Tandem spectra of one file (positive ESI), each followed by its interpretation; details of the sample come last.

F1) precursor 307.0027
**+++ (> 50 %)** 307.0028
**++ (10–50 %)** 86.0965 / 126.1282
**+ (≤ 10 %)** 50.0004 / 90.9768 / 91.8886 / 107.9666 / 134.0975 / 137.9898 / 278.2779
Composition C10H9ClN4NaO2S+; not identified further. This ion alone may not settle the call. Elutes at 167 s.

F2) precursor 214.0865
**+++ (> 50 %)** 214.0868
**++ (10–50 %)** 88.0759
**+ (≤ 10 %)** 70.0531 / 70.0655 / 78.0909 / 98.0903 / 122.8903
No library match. Formula candidates: C13H12NO2+, score 0.64. Fragments with one fitting formula: 88.0759 C4H10NO+. Elutes at 63 s.

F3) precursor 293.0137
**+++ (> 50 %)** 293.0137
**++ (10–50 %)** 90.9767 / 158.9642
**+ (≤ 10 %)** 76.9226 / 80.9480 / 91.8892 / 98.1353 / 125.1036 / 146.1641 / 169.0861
Composition C9H10N4NaO2S2+; not identified further. This ion alone may not settle the call. Elutes at 150 s.

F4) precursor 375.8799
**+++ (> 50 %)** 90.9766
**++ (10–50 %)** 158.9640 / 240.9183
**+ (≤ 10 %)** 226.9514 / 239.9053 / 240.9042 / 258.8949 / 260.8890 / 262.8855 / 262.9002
Reads as inorganic or metal-containing ion. Elutes at 14 s.

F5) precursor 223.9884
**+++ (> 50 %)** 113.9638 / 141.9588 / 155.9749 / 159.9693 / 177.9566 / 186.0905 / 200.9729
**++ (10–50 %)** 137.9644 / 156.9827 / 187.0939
Reads as inorganic or metal-containing ion. Elutes at 55 s.

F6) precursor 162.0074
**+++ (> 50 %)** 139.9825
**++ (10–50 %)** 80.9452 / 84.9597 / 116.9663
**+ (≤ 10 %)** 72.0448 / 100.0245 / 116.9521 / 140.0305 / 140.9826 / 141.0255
Reads as inorganic or metal-containing ion. Elutes at 127 s.

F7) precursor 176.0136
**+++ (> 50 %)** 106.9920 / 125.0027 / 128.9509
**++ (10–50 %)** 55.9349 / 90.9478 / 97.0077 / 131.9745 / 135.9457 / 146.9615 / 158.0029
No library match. No confident formula. Mass differences fit H2O to 158.0029. Elutes at 152 s.

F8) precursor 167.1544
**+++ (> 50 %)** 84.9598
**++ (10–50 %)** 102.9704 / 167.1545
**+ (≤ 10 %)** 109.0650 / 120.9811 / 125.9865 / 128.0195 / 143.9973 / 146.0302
Best ion formula, uncertain: C10H19N2+. This spectrum alone may not be enough to confirm it. Some main peaks are unassigned, so the spectrum may be mixed. Elutes at 102 s.

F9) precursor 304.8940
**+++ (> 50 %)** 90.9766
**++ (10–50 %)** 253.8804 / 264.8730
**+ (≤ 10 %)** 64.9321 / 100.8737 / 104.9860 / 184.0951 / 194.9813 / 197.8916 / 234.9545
Reads as inorganic or metal-containing ion. Elutes at 52 s.

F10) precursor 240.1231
**+++ (> 50 %)** 101.0598 [C5H9O2+] / 240.1229 [precursor]
**++ (10–50 %)** 59.0496 [C3H7O+] / 89.0598 [C4H9O2+]
**+ (≤ 10 %)** 84.9598 / 123.9420 / 195.1230
Best ion formula, uncertain: C12H18NO4+. Elutes at 24 s.

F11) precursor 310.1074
**+++ (> 50 %)** 310.1074 [precursor]
**++ (10–50 %)** 238.0861 [C15H12NO2+] / 282.0758 [C16H12NO4+]
**+ (≤ 10 %)** 59.9256 / 160.1693 / 190.0764 / 214.1217
Ion C18H16NO4+, likely [M+H]+ of C18H15NO4; structure open. Elutes at 146 s.
Candidates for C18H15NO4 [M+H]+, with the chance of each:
  ethyl 4-(1,3-dioxo-4H-isoquinolin-2-yl)benzoate, CCOC(=O)c1ccc(N2C(=O)Cc3ccccc3C2=O)cc1: 0.42
  not listed: 0.58

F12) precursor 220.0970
**+++ (> 50 %)** 220.0969 [precursor]
**++ (10–50 %)** 90.9767 / 192.1023 [C11H14NO2+]
**+ (≤ 10 %)** 58.0656 [C3H8N+] / 91.8888 / 96.9926 / 113.0445 / 150.0915 / 178.0866 [C10H12NO2+] / 193.1057
Best ion formula, uncertain: C12H14NO3+. Elutes at 31 s.

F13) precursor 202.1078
**+++ (> 50 %)** 156.1020 [C8H14NO2+]
**++ (10–50 %)** 109.0649 [C7H9O+] / 132.9699 / 160.9646 / 176.1072 / 202.1078 [precursor]
**+ (≤ 10 %)** 71.0495 [C4H7O+] / 150.9802 / 157.1054 / 169.0862
Ion C9H16NO4+, likely [M+H]+ of C9H15NO4; structure open. Elutes at 49 s.

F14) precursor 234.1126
**+++ (> 50 %)** 204.1023 [C12H14NO2+] / 234.1126 [precursor]
**++ (10–50 %)** 176.1075 [C11H14NO+]
**+ (≤ 10 %)** 86.0398 / 88.0218 / 102.0152 / 113.9641 / 201.0957 / 205.1059 / 206.1178 [C12H16NO2+]
Ion C13H16NO3+, likely [M+H]+ of C13H15NO3; structure open. Elutes at 85 s.

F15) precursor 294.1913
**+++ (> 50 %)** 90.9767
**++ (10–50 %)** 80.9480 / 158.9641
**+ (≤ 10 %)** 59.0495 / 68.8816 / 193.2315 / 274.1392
Reads as inorganic or metal-containing ion. Elutes at 161 s.

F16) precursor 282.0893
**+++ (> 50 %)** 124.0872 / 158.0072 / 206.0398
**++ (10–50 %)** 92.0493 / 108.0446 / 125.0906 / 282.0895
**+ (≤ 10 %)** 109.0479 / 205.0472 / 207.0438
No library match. No confident formula. Fragments with one fitting formula: 124.0872 C6H10N3+, 108.0446 C6H6NO+, 92.0493 C6H6N+. Elutes at 142 s.

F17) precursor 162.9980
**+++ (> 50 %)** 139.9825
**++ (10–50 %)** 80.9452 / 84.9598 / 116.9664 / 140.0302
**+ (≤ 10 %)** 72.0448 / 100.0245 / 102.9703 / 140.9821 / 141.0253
Reads as inorganic or metal-containing ion. Elutes at 138 s.

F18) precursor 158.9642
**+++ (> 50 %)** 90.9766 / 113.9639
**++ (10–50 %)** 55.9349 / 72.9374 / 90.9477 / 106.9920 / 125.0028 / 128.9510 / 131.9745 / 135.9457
Reads as inorganic or metal-containing ion. Elutes at 15 s.

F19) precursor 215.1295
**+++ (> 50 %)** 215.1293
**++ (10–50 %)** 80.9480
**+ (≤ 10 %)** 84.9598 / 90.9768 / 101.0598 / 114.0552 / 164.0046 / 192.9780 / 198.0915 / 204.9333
Reads as inorganic or metal-containing ion. Elutes at 34 s.

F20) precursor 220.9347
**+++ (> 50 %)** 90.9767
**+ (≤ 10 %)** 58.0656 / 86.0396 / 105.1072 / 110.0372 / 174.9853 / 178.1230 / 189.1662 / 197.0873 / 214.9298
Reads as inorganic or metal-containing ion. Elutes at 37 s.

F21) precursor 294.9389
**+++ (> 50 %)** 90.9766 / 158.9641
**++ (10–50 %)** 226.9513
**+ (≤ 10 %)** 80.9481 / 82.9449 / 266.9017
Reads as inorganic or metal-containing ion. Elutes at 15 s.

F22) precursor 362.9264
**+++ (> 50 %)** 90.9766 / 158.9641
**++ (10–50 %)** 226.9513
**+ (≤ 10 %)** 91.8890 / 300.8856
Reads as inorganic or metal-containing ion. Elutes at 15 s.

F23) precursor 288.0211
**+++ (> 50 %)** 156.0115 [C6H6NO2S+]
**++ (10–50 %)** 90.9767 / 92.0495 [C6H6N+] / 108.0445 [C6H6NO+] / 157.0150 / 158.0073
**+ (≤ 10 %)** 68.0498 [C4H6N+] / 93.0529 / 109.0480 / 220.9344
Tentatively Cc1onc(NS(=O)(=O)c2ccc(N)cc2)c1Cl (C10H10ClN3O3S, [M+H]+). Elutes at 167 s.
Candidates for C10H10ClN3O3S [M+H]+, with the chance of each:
  Cc1onc(NS(=O)(=O)c2ccc(N)cc2)c1Cl: 0.67
  not listed: 0.33

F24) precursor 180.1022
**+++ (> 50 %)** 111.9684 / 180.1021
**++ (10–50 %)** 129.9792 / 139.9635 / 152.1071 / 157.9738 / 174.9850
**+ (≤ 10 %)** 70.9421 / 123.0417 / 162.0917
Ion C10H14NO2+, likely [M+H]+ of C10H13NO2; structure open. Some main peaks are unassigned, so the spectrum may be mixed. Elutes at 122 s.

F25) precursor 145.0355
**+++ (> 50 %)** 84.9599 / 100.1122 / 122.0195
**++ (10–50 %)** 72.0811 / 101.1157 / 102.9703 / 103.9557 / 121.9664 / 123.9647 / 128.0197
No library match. No confident formula. Elutes at 33 s.

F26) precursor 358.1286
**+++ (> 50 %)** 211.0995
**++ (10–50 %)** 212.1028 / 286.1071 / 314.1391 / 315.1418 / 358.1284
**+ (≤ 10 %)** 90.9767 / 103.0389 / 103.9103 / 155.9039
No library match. Formula candidates: C19H20NO6+, score 0.90. The first would be C19H19NO6 as [M+H]+. Under C19H20NO6+: peaks explained: 314.1391 C18H20NO4+, 286.1071 C16H16NO4+, 103.0389 C4H7O3+. Mass differences fit CO2 to 314.1391. Elutes at 134 s.

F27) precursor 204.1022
**+++ (> 50 %)** 204.1022 [precursor]
**++ (10–50 %)** 176.1072 [C11H14NO+]
**+ (≤ 10 %)** 90.9766 / 109.0649 [C7H9O+] / 116.0528 / 123.0806 / 128.9509 / 163.9404 / 169.0861 / 177.1105
Best ion formula, uncertain: C12H14NO2+. Elutes at 59 s.

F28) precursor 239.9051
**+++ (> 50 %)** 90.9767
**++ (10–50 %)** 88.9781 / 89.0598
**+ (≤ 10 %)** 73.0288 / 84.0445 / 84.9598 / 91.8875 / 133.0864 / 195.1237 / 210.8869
Reads as inorganic or metal-containing ion. This scan alone may not settle the call. Elutes at 16 s.

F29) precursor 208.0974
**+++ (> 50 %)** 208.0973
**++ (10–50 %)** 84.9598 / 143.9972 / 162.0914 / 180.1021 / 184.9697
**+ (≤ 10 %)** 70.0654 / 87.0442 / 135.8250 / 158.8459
Composition C11H14NO3+; not identified further. This scan alone may not settle the call. Elutes at 33 s.

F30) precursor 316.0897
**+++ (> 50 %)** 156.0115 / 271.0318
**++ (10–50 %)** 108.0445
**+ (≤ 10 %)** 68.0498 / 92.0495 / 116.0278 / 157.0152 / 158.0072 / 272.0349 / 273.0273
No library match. No confident formula. Mass differences fit C2H7N to 271.0318. Fragments with one fitting formula: 108.0445 C6H6NO+, 92.0495 C6H6N+. Elutes at 149 s.

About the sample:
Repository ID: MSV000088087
